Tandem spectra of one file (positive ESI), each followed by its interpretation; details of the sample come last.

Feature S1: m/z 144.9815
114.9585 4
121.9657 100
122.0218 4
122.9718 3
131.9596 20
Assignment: Likely inorganic or metal-containing ion. Observed at 552 s.

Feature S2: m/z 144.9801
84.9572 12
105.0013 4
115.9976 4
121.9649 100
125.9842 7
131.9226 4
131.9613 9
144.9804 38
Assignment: Best ion formula, uncertain: C2H7ClO3P+. A better scan would help confirm this. Much of the strong signal is not assigned to this ion. Observed at 552 s.

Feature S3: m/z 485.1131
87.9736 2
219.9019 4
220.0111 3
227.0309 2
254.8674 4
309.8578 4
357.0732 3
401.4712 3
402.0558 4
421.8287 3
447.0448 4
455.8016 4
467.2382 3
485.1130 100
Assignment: Best ion formula, uncertain: C23H21F3N2NaO3S+. Another ion of the same compound would help confirm this. Observed at 554 s.

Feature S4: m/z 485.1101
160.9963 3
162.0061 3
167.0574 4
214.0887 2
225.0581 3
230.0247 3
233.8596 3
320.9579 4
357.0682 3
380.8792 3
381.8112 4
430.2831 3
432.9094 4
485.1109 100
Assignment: Best ion formula, uncertain: C23H21F3N2NaO3S+. Another ion of the same compound would help confirm this. Observed at 555 s.
Peaks: 225.0581: C11H13O3S+; 485.1109: C23H21F3N2NaO3S+ precursor

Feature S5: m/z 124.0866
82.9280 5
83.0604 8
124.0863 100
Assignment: Best ion formula, uncertain: C6H10N3+. A better scan would help confirm this. Observed at 556 s.
Peaks: 83.0604: C4H7N2+ (loss of C2H3N); 124.0863: C6H10N3+ precursor

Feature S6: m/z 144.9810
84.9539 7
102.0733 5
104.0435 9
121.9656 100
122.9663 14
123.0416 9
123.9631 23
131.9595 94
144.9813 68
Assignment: Likely inorganic or metal-containing ion. Observed at 556 s.

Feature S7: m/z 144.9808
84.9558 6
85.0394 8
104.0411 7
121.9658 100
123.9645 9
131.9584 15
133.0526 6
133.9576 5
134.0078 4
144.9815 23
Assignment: Likely inorganic or metal-containing ion. Observed at 557 s.

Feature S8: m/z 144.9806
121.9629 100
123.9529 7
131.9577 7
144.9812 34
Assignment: Best ion formula, uncertain: C2H7ClO3P+. A better scan would help confirm this. Much of the strong signal is not assigned to this ion. Observed at 558 s.

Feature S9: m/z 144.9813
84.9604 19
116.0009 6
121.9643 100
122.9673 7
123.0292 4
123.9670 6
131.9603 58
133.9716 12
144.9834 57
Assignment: Likely inorganic or metal-containing ion. Observed at 560 s.

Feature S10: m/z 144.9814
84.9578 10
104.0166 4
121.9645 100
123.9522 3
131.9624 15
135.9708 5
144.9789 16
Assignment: Best ion formula, uncertain: C2H7ClO3P+. A better scan would help confirm this. Much of the strong signal is not assigned to this ion. Observed at 561 s.

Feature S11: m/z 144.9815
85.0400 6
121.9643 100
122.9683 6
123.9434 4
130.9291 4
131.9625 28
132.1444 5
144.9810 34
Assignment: Likely inorganic or metal-containing ion. Observed at 561 s.

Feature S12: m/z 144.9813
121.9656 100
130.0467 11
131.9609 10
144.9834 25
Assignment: Best ion formula, uncertain: C2H7ClO3P+. Much of the strong signal is not assigned to this ion. Observed at 562 s.

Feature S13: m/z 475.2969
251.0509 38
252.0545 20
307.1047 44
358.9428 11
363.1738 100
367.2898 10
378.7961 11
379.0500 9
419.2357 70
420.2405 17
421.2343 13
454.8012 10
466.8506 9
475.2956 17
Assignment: C28H44O4P+; most likely C28H43O4P as [M+H]+. No structure assigned. Observed at 562 s.
Possible structures for C28H43O4P [M+H]+ (probability): CC(C)(C)CC(C)(C)c1ccc(OP(=O)(O)Oc2ccc(C(C)(C)CC(C)(C)C)cc2)cc1, p=0.14; bis(2,4-ditert-butylphenyl) hydrogen phosphate, CC(C)(C)c1ccc(OP(=O)(O)Oc2ccc(C(C)(C)C)cc2C(C)(C)C)c(C(C)(C)C)c1, p=0.04; none of these, p=0.82
Peaks: 363.1738: C20H28O4P+ (loss of C8H16); 419.2357: C24H36O4P+ (loss of C4H8); 475.2956: C28H44O4P+ precursor

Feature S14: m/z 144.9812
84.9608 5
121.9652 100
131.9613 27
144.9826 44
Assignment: Best ion formula, uncertain: C2H7ClO3P+. A better scan would help confirm this. Much of the strong signal is not assigned to this ion. Observed at 563 s.

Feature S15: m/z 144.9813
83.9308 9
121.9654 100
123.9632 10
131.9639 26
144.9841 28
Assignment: Likely inorganic or metal-containing ion. Observed at 563 s.

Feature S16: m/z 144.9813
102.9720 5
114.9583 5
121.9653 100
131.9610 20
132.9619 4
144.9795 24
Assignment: Best ion formula, uncertain: C2H7ClO3P+. Much of the strong signal is not assigned to this ion. Observed at 567 s.

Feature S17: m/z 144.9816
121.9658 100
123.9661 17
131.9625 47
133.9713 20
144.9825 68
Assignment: Likely inorganic or metal-containing ion. Observed at 568 s.

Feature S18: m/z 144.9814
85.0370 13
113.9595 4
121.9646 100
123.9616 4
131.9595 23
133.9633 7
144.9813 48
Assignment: Best ion formula, uncertain: C2H7ClO3P+. A better scan would help confirm this. Much of the strong signal is not assigned to this ion. Observed at 568 s.

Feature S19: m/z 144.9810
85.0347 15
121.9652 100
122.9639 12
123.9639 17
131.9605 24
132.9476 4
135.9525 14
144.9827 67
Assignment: Likely inorganic or metal-containing ion. Observed at 569 s.

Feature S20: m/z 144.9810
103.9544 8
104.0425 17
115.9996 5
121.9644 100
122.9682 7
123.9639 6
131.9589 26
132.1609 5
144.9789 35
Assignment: Likely inorganic or metal-containing ion. Observed at 570 s.

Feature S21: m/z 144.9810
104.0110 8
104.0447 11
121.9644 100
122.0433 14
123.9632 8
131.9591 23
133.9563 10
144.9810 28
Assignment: Likely inorganic or metal-containing ion. Observed at 571 s.

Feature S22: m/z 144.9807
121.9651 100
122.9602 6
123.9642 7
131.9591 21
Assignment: Likely inorganic or metal-containing ion. Observed at 572 s.

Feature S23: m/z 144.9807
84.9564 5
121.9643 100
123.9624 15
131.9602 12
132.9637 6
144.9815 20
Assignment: Likely inorganic or metal-containing ion. Observed at 572 s.

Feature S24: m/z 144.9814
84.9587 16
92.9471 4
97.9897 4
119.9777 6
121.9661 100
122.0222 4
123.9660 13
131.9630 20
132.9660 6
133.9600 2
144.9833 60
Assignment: Likely inorganic or metal-containing ion. Observed at 573 s.

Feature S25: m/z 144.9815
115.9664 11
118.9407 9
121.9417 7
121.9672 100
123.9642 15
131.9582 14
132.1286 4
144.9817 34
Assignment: Likely inorganic or metal-containing ion. Observed at 573 s.

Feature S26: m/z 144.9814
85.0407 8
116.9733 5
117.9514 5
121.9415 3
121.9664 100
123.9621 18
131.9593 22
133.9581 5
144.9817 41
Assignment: Likely inorganic or metal-containing ion. Observed at 574 s.

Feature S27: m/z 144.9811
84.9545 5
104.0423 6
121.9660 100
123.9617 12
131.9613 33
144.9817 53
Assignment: Likely inorganic or metal-containing ion. Observed at 576 s.

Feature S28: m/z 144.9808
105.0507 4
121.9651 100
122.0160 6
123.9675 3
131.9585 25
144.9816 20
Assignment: Best ion formula, uncertain: C2H7ClO3P+. A better scan would help confirm this. Much of the strong signal is not assigned to this ion. Observed at 577 s.

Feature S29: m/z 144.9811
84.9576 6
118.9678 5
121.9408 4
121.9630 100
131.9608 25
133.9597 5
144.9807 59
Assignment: Best ion formula, uncertain: C2H7ClO3P+. A better scan would help confirm this. Much of the strong signal is not assigned to this ion. Observed at 577 s.

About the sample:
Instrument: maXis 4G
Sample metadata: run type: blank
Project: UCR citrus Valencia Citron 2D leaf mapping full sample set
